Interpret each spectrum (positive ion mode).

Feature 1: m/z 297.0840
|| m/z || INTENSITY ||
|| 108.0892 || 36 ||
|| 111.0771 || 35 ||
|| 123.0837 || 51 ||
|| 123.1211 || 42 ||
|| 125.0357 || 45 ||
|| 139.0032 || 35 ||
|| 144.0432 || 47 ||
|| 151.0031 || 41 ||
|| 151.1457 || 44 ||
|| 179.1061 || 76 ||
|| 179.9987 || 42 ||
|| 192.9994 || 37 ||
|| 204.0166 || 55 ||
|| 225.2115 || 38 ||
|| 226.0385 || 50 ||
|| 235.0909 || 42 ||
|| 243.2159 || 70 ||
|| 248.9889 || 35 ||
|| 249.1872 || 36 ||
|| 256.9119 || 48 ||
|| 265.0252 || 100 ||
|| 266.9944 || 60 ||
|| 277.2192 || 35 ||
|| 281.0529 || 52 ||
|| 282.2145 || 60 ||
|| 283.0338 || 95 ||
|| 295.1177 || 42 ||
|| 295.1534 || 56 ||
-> Best ion formula, uncertain: C12H13F3N2NaO2+. This scan alone may not settle the call. Much of the strong signal is not assigned to this ion. Eluted at 378 s.

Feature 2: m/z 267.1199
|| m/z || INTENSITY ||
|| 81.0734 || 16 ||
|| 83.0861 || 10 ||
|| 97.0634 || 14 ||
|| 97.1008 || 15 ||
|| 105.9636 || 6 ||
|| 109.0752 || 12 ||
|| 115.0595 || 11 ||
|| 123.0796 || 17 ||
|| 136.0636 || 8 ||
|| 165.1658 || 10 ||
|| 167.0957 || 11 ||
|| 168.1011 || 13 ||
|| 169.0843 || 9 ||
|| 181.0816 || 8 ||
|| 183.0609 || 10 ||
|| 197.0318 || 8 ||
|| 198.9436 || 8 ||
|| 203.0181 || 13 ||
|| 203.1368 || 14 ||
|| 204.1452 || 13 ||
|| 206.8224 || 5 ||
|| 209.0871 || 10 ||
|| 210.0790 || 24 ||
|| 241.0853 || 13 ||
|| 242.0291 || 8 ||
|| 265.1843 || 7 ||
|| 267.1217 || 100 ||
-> Low-mass fragments fit 97.1008 C7H13+, 83.0861 C6H11+. Eluted at 409 s.

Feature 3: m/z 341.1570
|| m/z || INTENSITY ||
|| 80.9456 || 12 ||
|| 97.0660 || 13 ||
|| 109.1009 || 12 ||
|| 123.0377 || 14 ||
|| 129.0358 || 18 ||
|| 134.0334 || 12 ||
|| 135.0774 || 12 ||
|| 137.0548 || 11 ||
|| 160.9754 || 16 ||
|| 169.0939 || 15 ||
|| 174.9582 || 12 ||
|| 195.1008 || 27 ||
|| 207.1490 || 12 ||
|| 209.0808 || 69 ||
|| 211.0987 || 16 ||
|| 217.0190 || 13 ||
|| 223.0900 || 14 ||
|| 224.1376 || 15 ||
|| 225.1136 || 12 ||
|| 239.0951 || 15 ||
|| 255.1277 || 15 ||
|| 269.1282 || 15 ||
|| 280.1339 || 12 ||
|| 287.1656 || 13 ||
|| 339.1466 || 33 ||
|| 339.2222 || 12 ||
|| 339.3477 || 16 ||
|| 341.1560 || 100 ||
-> Low-mass fragments fit 109.1009 C8H13+, 97.0660 C6H9O+. Eluted at 430 s.

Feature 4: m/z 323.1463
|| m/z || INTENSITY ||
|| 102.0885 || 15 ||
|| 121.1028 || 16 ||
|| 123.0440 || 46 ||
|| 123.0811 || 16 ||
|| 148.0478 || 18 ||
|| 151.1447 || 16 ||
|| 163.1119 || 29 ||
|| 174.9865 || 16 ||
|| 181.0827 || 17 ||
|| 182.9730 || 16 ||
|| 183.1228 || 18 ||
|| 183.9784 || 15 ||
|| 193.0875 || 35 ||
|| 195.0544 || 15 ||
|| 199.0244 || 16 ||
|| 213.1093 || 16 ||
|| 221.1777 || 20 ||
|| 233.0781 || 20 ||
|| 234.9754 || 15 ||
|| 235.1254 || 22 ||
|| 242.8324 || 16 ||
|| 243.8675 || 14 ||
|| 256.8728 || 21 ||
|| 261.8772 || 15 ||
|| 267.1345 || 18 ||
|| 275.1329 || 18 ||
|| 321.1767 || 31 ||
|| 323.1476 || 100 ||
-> Low-mass fragments fit 123.0811 C8H11O+. Eluted at 437 s.

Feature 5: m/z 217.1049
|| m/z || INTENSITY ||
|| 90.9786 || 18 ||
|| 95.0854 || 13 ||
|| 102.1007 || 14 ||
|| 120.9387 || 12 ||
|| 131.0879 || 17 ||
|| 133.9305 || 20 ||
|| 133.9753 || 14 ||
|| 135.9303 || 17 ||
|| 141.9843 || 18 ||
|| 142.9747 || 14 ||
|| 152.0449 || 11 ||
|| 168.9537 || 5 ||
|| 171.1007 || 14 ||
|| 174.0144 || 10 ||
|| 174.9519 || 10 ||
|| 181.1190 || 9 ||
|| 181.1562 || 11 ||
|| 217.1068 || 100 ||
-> Low-mass fragments fit 95.0854 C7H11+. Eluted at 466 s.

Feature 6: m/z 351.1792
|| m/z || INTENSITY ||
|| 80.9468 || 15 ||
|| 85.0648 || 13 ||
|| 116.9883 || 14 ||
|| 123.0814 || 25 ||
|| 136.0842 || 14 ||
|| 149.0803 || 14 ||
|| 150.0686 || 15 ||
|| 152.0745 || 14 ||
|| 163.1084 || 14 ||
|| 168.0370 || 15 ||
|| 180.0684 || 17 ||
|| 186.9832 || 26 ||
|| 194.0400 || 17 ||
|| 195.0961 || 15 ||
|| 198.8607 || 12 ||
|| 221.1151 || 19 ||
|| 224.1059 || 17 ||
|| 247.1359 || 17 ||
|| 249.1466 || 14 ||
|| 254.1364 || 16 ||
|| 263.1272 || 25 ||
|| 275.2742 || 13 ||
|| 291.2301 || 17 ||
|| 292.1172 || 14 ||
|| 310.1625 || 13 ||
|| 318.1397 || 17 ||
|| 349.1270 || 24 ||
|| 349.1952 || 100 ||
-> Low-mass fragments fit 123.0814 C8H11O+. Eluted at 483 s.

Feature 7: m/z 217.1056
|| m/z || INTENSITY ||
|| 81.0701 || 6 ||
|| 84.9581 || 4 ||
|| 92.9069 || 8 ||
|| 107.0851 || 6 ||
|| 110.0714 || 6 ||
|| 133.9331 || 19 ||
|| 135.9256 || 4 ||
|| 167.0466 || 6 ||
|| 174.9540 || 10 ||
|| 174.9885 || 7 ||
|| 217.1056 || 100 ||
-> Low-mass fragments fit 107.0851 C8H11+, 81.0701 C6H9+. Eluted at 501 s.

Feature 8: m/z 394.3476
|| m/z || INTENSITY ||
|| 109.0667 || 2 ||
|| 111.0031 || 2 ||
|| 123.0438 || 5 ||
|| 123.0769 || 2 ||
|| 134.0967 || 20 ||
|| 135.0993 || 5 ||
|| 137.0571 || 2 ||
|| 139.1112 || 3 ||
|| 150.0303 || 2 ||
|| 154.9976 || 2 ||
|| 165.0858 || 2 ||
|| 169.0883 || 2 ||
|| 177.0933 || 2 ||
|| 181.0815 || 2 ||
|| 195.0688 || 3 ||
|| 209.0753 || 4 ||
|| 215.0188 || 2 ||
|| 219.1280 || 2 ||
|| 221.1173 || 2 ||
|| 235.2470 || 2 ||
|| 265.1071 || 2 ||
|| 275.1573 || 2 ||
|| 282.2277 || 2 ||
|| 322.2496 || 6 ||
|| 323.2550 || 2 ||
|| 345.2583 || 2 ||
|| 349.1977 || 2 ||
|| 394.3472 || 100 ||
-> Tentatively DODPA, CC(C)(C)CC(C)(C)c1ccc(Nc2ccc(C(C)(C)CC(C)(C)C)cc2)cc1 or a related isomer (C28H43N, [M+H]+). Eluted at 523 s.

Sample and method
Acquired on: maXis
Run details: run type: blank; method: maXis
Dataset: UCSF E lenta cultures of 30 isolates
Tags: culture
Accession: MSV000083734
